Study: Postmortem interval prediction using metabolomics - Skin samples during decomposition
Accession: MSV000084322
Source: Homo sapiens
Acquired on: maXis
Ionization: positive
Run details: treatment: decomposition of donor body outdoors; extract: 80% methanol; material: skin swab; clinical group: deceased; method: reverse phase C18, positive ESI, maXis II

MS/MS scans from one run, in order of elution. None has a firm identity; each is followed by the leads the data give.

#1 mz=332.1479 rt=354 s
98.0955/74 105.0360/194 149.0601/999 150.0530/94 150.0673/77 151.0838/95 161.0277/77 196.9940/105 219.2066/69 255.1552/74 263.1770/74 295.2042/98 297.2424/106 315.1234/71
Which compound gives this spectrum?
Best ion formula, uncertain: C18H22NO5+. Confidence 0.51.
Peaks:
  98.0955 C6H12N+
  149.0601 C9H9O2+
  315.1234 C18H19O5+

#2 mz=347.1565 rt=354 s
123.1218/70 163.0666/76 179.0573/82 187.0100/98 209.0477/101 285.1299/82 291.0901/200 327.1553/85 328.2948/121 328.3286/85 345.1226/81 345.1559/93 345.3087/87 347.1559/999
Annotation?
Best ion formula, uncertain: C14H29NaO6P+. This ion alone may not settle the call.

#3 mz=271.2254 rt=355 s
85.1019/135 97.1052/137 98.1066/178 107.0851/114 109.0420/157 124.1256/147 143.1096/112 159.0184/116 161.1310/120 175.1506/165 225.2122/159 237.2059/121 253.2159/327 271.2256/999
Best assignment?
Best ion formula, uncertain: C16H31O3+.

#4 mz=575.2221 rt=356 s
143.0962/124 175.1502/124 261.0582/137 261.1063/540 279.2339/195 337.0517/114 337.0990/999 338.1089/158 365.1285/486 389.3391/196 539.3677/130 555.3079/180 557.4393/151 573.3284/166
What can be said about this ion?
Best ion formula, uncertain: C31H36NaO9+. A better scan would help confirm this. Some main peaks are unassigned, so the spectrum may be mixed.

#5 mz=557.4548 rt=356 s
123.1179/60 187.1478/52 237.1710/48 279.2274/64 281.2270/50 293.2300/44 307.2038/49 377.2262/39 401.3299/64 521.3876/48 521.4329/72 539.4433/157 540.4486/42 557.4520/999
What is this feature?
Best ion formula, uncertain: C36H61O4+. A better scan would help confirm this.

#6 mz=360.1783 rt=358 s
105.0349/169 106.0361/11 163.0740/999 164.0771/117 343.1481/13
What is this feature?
Tentatively Di(propylene glycol) dibenzoate, CC(COCC(C)OC(=O)c1ccccc1)OC(=O)c1ccccc1 (C20H22O5, [M+NH4]+). Class: Benzene and substituted derivatives. Confidence 0.63.
Structure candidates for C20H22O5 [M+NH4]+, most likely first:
  Di(propylene glycol) dibenzoate, CC(COCC(C)OC(=O)c1ccccc1)OC(=O)c1ccccc1: 0.63
  2-(2-benzoyloxypropoxy)propyl benzoate, CC(COC(=O)c1ccccc1)OCC(C)OC(=O)c1ccccc1: 0.14
  2-(1-benzoyloxypropan-2-yloxy)propyl benzoate, CC(COC(=O)c1ccccc1)OC(C)COC(=O)c1ccccc1: 0.06
  3-(3-benzoyloxypropoxy)propyl benzoate, O=C(OCCCOCCCOC(=O)c1ccccc1)c1ccccc1: 0.04
  something else: 0.13
Peaks:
  105.0349 C7H5O+
  163.0740 C10H11O2+

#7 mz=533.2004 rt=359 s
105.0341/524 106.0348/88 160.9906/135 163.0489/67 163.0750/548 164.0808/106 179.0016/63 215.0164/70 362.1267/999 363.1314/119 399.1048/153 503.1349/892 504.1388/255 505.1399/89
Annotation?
[M+H]+ of C26H25FN8O4, probably C#CCN(Cc1cc2c(=O)[nH]c(C)nc2cc1C)c1ccc(C(=O)NC(CCc2nn[nH]n2)C(=O)O)c(F)c1. Class: Benzene and substituted derivatives. A better scan would help confirm this. Confidence 0.75.
Structure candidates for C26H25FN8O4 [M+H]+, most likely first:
  C#CCN(Cc1cc2c(=O)[nH]c(C)nc2cc1C)c1ccc(C(=O)NC(CCc2nn[nH]n2)C(=O)O)c(F)c1: 0.75
  something else: 0.25

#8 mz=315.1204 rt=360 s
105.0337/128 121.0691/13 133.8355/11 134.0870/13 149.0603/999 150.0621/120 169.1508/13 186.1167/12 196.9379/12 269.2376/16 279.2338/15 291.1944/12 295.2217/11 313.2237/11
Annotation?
[M+H]+ of C18H18O5, probably Diethylene glycol dibenzoate, O=C(OCCOCCOC(=O)c1ccccc1)c1ccccc1. A better scan would help confirm this. Confidence 0.87.
Structure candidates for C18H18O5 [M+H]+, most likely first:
  Diethylene glycol dibenzoate, O=C(OCCOCCOC(=O)c1ccccc1)c1ccccc1: 0.87
  something else: 0.13
Peaks:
  105.0337 C7H5O+ benzoyl
  149.0603 C9H9O2+ (*CCOC(=O)c1ccccc1)

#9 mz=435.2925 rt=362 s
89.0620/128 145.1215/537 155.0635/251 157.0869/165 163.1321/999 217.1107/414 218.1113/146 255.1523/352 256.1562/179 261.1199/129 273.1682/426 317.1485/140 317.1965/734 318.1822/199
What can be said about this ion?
[M+H]+ of C22H42O8; a weak lead is Bis[2-(2-butoxyethoxy)ethyl] hexandioate, CCCCOCCOCCOC(=O)CCCCC(=O)OCCOCCOCCCC or something close to it. Confidence 0.58.
Structure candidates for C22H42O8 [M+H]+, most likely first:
  Bis[2-(2-butoxyethoxy)ethyl] hexandioate, CCCCOCCOCCOC(=O)CCCCC(=O)OCCOCCOCCCC: 0.21
  bis[2-(2-butoxyethoxy)ethyl] 2,3-dimethylbutanedioate, CCCCOCCOCCOC(=O)C(C)C(C)C(=O)OCCOCCOCCCC: 0.05
  bis[2-(2-butoxyethoxy)ethyl] 2-ethyl-2-methylpropanedioate, CCCCOCCOCCOC(=O)C(C)(CC)C(=O)OCCOCCOCCCC: 0.04
  bis[2-(2-butoxyethoxy)ethyl] 3-methylpentanedioate, CCCCOCCOCCOC(=O)CC(C)CC(=O)OCCOCCOCCCC: 0.04
  bis[2-(2-butoxyethoxy)ethyl] 2-ethylbutanedioate, CCCCOCCOCCOC(=O)CC(CC)C(=O)OCCOCCOCCCC: 0.03
  something else: 0.63
Peaks:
  145.1215 C8H17O2+
  157.0869 C8H13O3+
  163.1321 C8H19O3+
  273.1682 C14H25O5+
  317.1965 C16H29O6+

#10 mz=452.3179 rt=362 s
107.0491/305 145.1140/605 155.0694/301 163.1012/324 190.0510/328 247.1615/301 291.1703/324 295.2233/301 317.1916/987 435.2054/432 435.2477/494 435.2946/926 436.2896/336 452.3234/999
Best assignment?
Best ion formula, uncertain: C22H46NO8+. A better scan would help confirm this. Some main peaks are unassigned, so the spectrum may be mixed.

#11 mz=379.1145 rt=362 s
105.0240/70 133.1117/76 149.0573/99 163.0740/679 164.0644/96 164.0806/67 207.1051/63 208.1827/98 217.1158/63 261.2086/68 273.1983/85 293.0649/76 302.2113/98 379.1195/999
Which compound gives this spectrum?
Best ion formula, uncertain: C20H20NaO6+. Confidence 0.78.
Peaks:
  149.0573 C7H10NaO2+
  379.1195 C20H20NaO6+ precursor

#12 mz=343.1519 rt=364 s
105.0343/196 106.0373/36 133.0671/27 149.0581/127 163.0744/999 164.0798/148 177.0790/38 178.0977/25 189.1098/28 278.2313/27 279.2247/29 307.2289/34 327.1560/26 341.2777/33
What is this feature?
Tentatively Di(propylene glycol) dibenzoate, CC(COCC(C)OC(=O)c1ccccc1)OC(=O)c1ccccc1 (C20H22O5, [M+H]+). Confidence 0.58.
Structure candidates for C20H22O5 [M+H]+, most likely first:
  Di(propylene glycol) dibenzoate, CC(COCC(C)OC(=O)c1ccccc1)OC(=O)c1ccccc1: 0.58
  2-(2-benzoyloxypropoxy)propyl benzoate, CC(COC(=O)c1ccccc1)OCC(C)OC(=O)c1ccccc1: 0.11
  3-(3-benzoyloxypropoxy)propyl benzoate, O=C(OCCCOCCCOC(=O)c1ccccc1)c1ccccc1: 0.10
  2-(1-benzoyloxypropan-2-yloxy)propyl benzoate, CC(COC(=O)c1ccccc1)OC(C)COC(=O)c1ccccc1: 0.09
  something else: 0.12
Peaks:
  105.0343 C7H5O+
  149.0581 C9H9O2+
  163.0744 C10H11O2+

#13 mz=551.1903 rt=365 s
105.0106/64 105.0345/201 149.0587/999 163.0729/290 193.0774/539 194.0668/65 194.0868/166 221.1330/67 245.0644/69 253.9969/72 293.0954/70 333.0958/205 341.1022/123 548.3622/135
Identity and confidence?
Best ion formula, uncertain: C30H31O10+. A better scan would help confirm this. Confidence 0.73.
Peaks:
  105.0345 C7H5O+
  149.0587 C9H9O2+
  221.1330 C17H17+
  245.0644 C10H13O7+
  293.0954 C22H13O+
  333.0958 C17H17O7+
  341.1022 C19H17O6+

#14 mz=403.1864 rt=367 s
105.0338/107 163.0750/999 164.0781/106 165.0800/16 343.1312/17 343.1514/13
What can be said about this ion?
Best ion formula, uncertain: C21H27N2O6+. Confidence 0.73.
Peaks:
  105.0338 C7H5O+
  163.0750 C10H11O2+

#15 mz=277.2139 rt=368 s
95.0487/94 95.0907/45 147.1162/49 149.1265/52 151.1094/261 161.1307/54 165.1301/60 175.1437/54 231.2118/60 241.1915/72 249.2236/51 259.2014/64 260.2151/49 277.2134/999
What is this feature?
Best ion formula, uncertain: C18H29O2+.

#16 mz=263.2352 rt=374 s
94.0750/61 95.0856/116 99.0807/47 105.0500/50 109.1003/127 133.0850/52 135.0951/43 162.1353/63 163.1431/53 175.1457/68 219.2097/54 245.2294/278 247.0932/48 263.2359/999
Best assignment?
Composition C18H31O+; not identified further.

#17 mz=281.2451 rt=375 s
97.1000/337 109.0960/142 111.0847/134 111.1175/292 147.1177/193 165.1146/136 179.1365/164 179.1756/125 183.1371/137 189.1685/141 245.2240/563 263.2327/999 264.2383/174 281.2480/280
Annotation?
Best ion formula, uncertain: C18H33O2+.

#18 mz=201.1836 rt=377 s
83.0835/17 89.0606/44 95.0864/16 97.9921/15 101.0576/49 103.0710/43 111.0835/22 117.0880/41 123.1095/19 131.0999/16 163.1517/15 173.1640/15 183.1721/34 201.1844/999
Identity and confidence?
Composition C12H25O2+; not identified further. A better scan would help confirm this.

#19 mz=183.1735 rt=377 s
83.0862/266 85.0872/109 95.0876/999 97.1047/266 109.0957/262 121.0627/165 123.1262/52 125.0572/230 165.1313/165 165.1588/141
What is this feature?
Composition C12H23O+; not identified further. A better scan would help confirm this. Some main peaks are unassigned, so the spectrum may be mixed.

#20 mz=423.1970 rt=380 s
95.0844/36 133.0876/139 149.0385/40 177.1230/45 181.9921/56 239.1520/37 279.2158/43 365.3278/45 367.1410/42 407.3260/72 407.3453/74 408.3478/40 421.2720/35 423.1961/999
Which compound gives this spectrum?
Best ion formula, uncertain: C20H32NaO8+. This ion alone may not settle the call.

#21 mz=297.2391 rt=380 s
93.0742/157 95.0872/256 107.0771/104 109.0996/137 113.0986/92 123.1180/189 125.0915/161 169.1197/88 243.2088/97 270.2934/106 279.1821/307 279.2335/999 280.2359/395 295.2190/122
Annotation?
Composition C18H33O3+; not identified further. A better scan would help confirm this. Confidence 0.96.
Peaks:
  95.0872 C7H11+
  109.0996 C8H13+
  123.1180 C9H15+
  243.2088 C18H27+
  279.2335 C18H31O2+

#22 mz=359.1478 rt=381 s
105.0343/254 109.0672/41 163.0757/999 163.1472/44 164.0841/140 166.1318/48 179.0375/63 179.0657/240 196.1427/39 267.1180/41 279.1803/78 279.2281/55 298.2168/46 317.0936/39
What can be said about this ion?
Likely formula C20H22O6 ([M+H]+, ion C20H23O6+). A better scan would help confirm this. Confidence 0.84.
Peaks:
  105.0343 C7H5O+
  163.0757 C10H11O2+
  163.1472 C12H19+

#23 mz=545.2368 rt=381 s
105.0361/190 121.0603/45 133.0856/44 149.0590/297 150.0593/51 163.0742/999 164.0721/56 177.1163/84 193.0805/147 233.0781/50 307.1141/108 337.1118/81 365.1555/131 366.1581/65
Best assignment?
Likely formula C29H36O10 ([M+H]+, ion C29H37O10+). This ion alone may not settle the call. Confidence 0.75.
Peaks:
  133.0856 C6H13O3+
  149.0590 C9H9O2+
  163.0742 C10H11O2+
  337.1118 C13H21O10+
  365.1555 C26H21O2+

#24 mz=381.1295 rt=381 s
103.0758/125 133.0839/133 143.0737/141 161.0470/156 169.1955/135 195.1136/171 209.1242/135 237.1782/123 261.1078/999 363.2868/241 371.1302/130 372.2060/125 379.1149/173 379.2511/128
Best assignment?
Best ion formula, uncertain: C20H22NaO6+.

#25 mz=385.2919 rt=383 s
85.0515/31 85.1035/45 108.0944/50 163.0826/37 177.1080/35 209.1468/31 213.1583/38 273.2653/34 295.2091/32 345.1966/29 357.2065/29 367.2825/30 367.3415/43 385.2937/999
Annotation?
Best ion formula, uncertain: C22H41O5+. A better scan would help confirm this.

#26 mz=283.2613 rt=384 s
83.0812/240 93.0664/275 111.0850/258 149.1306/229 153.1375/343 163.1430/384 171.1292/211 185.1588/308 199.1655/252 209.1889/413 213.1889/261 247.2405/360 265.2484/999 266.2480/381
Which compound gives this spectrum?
Composition C18H35O2+; not identified further. A better scan would help confirm this. Some main peaks are unassigned, so the spectrum may be mixed.

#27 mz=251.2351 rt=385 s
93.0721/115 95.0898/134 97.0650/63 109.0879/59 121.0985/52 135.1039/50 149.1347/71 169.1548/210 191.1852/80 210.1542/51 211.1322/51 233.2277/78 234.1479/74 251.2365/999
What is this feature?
Composition C17H31O+; not identified further. A better scan would help confirm this.

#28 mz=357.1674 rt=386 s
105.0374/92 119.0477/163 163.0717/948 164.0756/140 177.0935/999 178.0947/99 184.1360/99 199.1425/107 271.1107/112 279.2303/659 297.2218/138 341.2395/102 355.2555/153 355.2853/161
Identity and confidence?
Best ion formula, uncertain: C21H25O5+. A better scan would help confirm this. Some main peaks are unassigned, so the spectrum may be mixed.

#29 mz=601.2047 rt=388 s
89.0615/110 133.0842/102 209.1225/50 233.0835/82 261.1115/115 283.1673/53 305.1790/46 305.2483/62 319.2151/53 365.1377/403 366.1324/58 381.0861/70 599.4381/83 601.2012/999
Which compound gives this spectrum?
Best ion formula, uncertain: C32H34NaO10+. This ion alone may not settle the call. Confidence 0.55.
Peaks:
  89.0615 C4H9O2+
  133.0842 C6H13O3+
  233.0835 C13H13O4+
  381.0861 C17H17O10+
  601.2012 C32H34NaO10+ precursor
